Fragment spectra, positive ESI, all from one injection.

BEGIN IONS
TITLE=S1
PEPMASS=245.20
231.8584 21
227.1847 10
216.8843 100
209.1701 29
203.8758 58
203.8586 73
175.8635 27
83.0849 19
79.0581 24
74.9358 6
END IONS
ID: Likely inorganic or metal-containing ion. This scan alone may not settle the call. RT 15.5 min.

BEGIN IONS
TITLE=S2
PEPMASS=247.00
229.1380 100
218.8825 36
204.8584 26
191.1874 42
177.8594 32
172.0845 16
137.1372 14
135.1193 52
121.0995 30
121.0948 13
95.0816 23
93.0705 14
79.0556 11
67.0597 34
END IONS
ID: Likely inorganic or metal-containing ion. This scan alone may not settle the call. RT 15.5 min.

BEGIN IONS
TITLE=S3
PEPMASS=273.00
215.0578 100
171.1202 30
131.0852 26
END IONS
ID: Likely inorganic or metal-containing ion. This scan alone may not settle the call. RT 15.5 min.

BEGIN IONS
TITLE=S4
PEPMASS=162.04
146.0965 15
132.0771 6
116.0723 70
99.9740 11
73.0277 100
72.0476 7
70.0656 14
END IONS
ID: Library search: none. No confident formula. RT 15.5 min.

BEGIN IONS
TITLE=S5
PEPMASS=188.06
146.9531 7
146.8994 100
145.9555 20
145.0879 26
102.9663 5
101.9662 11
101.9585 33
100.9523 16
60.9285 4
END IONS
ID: Likely inorganic or metal-containing ion. This scan alone may not settle the call. RT 15.5 min.

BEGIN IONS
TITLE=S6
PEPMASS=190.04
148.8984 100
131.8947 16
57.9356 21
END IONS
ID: Likely inorganic or metal-containing ion. This scan alone may not settle the call. RT 15.5 min.

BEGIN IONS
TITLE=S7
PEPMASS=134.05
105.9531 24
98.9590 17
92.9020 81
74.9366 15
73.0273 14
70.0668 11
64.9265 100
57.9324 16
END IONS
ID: Likely inorganic or metal-containing ion. RT 15.6 min.

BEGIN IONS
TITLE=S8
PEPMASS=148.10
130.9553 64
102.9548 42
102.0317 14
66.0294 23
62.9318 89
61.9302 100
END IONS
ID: Likely inorganic or metal-containing ion. RT 15.6 min.

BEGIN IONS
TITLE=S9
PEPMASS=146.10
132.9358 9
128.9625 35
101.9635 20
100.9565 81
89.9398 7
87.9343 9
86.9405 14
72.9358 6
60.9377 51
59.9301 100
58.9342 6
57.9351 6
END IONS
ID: Likely inorganic or metal-containing ion. RT 15.6 min.

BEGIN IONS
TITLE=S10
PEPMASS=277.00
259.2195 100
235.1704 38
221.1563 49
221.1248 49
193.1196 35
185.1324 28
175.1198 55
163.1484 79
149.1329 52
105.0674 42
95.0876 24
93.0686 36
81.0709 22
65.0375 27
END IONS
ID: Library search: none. No confident formula. RT 15.6 min.

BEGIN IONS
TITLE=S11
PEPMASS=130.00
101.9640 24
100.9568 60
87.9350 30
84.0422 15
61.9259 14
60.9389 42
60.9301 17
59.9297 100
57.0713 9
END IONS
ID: Likely inorganic or metal-containing ion. RT 15.6 min.

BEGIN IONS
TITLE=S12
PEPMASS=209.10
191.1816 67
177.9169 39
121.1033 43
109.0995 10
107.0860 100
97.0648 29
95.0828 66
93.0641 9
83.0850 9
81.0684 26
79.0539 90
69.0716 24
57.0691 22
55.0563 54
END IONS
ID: Likely inorganic or metal-containing ion. This scan alone may not settle the call. RT 15.6 min.

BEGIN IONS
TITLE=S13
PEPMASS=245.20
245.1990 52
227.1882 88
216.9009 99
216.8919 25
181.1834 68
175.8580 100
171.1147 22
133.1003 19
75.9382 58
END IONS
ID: Likely inorganic or metal-containing ion. This scan alone may not settle the call. RT 15.6 min.

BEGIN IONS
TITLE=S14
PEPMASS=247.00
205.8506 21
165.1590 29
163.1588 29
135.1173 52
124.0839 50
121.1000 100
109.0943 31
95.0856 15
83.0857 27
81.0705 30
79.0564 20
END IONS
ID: Likely inorganic or metal-containing ion. This scan alone may not settle the call. RT 15.6 min.

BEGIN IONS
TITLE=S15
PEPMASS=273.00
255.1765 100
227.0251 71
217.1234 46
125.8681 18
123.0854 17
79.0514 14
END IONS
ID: Likely inorganic or metal-containing ion. This scan alone may not settle the call. RT 15.6 min.

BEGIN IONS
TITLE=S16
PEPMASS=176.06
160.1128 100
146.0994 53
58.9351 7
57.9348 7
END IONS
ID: Likely inorganic or metal-containing ion. This scan alone may not settle the call. RT 15.6 min.

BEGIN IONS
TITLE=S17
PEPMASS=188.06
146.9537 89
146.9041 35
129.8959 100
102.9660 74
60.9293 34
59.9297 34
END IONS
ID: Likely inorganic or metal-containing ion. This scan alone may not settle the call. RT 15.6 min.

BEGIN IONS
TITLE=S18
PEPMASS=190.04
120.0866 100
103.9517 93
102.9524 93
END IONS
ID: Likely inorganic or metal-containing ion. This scan alone may not settle the call. RT 15.6 min.

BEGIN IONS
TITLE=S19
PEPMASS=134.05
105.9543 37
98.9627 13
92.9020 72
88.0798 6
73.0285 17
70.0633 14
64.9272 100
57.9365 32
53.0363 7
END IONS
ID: Likely inorganic or metal-containing ion. RT 15.6 min.

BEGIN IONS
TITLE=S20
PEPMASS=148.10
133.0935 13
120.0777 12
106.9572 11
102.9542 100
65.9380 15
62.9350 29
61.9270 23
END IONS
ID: Likely inorganic or metal-containing ion. RT 15.6 min.

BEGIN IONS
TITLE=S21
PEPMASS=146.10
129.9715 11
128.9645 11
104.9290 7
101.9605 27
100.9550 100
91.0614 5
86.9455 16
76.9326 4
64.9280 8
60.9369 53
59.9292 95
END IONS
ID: Likely inorganic or metal-containing ion. RT 15.6 min.

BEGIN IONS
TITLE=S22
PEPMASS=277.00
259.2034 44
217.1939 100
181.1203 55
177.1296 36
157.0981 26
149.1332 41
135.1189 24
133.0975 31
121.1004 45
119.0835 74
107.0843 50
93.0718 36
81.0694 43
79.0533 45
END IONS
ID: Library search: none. No confident formula. RT 15.6 min.

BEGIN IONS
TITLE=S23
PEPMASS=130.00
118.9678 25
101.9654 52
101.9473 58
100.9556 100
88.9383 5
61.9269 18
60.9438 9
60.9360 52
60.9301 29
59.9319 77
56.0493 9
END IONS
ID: Likely inorganic or metal-containing ion. RT 15.6 min.

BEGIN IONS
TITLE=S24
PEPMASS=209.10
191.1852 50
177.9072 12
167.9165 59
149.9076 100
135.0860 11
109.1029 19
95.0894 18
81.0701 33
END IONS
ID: Likely inorganic or metal-containing ion. This scan alone may not settle the call. RT 15.6 min.

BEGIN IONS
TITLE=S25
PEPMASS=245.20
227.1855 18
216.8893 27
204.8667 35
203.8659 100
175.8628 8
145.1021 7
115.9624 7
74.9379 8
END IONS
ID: Likely inorganic or metal-containing ion. This scan alone may not settle the call. RT 15.6 min.

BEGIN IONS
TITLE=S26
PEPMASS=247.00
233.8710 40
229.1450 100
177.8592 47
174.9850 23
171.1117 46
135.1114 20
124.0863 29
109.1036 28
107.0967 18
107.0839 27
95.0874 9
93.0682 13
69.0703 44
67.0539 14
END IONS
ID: Likely inorganic or metal-containing ion. This scan alone may not settle the call. RT 15.6 min.

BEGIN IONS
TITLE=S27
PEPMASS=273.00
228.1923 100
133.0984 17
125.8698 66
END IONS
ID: Likely inorganic or metal-containing ion. This scan alone may not settle the call. RT 15.6 min.

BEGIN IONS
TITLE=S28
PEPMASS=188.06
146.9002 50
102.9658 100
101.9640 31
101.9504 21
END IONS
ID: Likely inorganic or metal-containing ion. This scan alone may not settle the call. RT 15.6 min.

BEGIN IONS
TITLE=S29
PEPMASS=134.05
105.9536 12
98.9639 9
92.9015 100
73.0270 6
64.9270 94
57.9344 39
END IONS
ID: Likely inorganic or metal-containing ion. RT 15.6 min.

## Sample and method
Species: Mus musculus
MS platform: ABI Sciex 5600 TripleTOF
Genotype: Ahr knockout (Ahr-/-)
Treatment: none (chow diet)
Material: serum
Sample: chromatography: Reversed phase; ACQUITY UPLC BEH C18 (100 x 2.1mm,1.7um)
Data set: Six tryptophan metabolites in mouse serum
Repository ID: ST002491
